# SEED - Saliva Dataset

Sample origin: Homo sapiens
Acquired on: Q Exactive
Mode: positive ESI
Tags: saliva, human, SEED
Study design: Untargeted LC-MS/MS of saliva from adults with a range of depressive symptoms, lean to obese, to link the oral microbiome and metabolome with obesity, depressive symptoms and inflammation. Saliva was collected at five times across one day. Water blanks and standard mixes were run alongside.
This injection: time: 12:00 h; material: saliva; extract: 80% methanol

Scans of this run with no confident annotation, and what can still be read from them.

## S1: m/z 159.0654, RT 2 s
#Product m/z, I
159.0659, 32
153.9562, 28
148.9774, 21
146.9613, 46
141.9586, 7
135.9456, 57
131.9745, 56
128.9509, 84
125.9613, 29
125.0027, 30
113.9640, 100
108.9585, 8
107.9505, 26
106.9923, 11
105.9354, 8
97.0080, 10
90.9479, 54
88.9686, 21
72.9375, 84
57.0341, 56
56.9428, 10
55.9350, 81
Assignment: Ion formula probably C7H11O4+. This scan alone may not settle the call. Much of the strong signal is not assigned to this ion.

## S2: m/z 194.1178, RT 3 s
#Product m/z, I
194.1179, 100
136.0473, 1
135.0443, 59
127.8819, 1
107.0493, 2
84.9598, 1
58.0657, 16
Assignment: Losses from the precursor: C3H9N to 135.0443. [M]+ of C11H16NO2; best candidate, uncertain: (4-carboxyphenyl)methyl-trimethylazanium, C[N+](C)(C)Cc1ccc(C(=O)O)cc1. Confidence 0.58.
Structure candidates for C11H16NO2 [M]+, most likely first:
- (4-carboxyphenyl)methyl-trimethylazanium, C[N+](C)(C)Cc1ccc(C(=O)O)cc1: 0.58
- (3-carboxyphenyl)methyl-trimethylazanium, C[N+](C)(C)Cc1cccc(C(=O)O)c1: 0.06
- none of these: 0.36

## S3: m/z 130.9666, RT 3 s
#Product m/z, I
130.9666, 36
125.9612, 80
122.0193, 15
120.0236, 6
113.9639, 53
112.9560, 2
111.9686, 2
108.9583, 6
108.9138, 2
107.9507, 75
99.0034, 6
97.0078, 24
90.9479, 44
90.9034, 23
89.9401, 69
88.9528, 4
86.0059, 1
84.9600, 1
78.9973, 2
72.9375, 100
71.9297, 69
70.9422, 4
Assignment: Probably not a sample metabolite as such: iron adduct ion, FeC2H5NO2+. Confidence 0.97.

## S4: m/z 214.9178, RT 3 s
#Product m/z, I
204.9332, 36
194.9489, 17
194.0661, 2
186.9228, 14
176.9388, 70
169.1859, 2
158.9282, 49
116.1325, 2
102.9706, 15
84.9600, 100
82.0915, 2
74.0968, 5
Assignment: Reads as inorganic or metal-containing ion. Confidence 0.80.

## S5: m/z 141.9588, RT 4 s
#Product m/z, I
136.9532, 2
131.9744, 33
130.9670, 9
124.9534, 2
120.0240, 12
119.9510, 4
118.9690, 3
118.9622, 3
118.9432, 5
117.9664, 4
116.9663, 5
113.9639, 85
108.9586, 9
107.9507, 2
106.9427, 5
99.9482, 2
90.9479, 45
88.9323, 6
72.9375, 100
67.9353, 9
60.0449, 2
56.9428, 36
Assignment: Reads as inorganic or metal-containing ion. Confidence 0.80.

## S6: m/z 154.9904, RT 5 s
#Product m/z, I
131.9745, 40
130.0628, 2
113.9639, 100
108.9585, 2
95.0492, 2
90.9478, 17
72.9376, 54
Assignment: Reads as inorganic or metal-containing ion. Confidence 0.80.

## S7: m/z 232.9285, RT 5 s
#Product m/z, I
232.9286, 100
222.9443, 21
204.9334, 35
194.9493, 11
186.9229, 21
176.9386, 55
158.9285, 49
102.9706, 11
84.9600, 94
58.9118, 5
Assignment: Reads as inorganic or metal-containing ion. Confidence 0.80.

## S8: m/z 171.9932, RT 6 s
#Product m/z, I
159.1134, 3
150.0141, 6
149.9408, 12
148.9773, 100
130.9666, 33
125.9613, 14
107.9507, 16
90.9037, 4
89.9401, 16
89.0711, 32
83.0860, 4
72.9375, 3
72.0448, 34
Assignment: Reads as inorganic or metal-containing ion. Confidence 0.80.

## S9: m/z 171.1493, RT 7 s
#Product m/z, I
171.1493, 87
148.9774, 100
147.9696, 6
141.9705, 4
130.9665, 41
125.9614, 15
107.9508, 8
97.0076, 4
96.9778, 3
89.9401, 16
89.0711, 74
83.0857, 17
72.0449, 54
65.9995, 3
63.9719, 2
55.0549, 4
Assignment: Ion formula probably C9H19N2O+.

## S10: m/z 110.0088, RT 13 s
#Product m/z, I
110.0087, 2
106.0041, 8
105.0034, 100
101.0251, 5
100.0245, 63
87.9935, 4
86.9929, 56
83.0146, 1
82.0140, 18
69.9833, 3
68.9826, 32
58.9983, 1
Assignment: Probably not a sample metabolite as such: magnesium adduct ion, MgC3H4NO2+. Confidence 0.96.

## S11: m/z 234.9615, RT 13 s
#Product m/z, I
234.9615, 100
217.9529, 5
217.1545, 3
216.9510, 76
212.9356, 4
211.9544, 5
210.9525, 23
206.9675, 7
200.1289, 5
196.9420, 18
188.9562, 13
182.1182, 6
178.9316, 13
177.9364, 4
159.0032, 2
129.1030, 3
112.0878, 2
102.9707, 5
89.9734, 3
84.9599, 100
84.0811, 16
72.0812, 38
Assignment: Reads as inorganic or metal-containing ion. Confidence 0.80.

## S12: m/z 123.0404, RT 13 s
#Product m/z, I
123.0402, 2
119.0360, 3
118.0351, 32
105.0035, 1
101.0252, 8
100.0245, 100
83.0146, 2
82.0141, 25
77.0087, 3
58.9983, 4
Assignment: Probably not a sample metabolite as such: magnesium adduct ion, MgC4H7N2O+. Confidence 0.89.

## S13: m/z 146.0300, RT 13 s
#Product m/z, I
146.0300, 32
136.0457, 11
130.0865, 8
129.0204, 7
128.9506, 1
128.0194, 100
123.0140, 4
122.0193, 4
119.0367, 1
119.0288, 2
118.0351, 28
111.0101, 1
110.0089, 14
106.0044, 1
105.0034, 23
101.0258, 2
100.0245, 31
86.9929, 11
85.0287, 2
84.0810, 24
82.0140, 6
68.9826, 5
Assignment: Probably not a sample metabolite as such: magnesium adduct ion, MgC3H8NO4+. Confidence 0.95.

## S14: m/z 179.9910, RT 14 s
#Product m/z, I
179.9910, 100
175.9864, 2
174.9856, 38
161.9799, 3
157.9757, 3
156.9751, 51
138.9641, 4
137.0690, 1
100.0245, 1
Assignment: Reads as inorganic or metal-containing ion. Confidence 0.80.

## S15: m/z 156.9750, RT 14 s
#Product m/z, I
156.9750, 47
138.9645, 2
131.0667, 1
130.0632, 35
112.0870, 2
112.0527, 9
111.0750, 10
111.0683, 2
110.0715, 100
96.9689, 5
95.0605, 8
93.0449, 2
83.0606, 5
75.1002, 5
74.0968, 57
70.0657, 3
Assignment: No confident match or formula.

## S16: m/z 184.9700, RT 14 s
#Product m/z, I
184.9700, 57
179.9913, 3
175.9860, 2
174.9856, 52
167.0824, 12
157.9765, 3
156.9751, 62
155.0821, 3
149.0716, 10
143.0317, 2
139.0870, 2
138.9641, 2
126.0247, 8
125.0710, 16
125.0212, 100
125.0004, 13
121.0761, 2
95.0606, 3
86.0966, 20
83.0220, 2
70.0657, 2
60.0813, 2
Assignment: Losses from the precursor: CO to 156.9751.

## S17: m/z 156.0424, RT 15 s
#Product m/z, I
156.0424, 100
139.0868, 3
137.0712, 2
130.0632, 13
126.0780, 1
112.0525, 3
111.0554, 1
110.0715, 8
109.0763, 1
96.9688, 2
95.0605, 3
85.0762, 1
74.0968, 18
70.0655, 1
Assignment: Reads as inorganic or metal-containing ion. This scan alone may not settle the call. Confidence 0.78.

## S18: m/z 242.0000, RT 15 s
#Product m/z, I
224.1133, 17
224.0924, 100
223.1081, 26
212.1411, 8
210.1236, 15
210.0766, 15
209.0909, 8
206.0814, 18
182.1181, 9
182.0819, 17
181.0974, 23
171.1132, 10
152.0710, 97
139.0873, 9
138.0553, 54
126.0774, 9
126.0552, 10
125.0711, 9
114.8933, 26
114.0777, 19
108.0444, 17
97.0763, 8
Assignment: Reads as inorganic or metal-containing ion. This scan alone may not settle the call. Confidence 0.78.

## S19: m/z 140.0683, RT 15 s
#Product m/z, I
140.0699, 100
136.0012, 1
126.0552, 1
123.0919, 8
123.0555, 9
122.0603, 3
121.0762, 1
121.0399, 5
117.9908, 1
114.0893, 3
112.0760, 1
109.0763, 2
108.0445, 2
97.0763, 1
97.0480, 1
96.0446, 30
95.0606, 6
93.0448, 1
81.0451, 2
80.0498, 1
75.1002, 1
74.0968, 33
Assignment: Low-mass fragments fit 96.0446 C5H6NO+, 95.0606 C5H7N2+, 81.0451 C4H5N2+.

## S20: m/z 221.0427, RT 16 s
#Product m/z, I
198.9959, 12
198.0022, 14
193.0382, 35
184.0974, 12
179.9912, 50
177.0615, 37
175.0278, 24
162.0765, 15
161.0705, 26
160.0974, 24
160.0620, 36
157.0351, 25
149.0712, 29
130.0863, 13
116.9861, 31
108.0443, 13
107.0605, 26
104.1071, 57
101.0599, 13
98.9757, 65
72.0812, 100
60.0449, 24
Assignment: Ion formula probably C6H14KO6+. This ion alone may not settle the call.

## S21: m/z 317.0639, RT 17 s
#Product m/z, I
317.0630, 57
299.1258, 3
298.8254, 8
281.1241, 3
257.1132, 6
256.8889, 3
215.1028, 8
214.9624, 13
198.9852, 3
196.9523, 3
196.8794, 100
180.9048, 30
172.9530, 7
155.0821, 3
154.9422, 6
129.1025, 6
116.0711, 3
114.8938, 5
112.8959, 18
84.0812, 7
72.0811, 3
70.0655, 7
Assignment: Reads as inorganic or metal-containing ion. Confidence 0.80.

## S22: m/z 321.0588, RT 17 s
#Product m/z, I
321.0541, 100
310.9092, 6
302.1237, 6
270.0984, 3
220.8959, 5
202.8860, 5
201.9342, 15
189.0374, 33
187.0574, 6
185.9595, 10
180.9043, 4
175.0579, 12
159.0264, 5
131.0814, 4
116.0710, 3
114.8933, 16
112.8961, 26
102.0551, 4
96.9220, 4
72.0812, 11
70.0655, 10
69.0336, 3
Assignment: Reads as inorganic or metal-containing ion. This scan alone may not settle the call. Confidence 0.78.
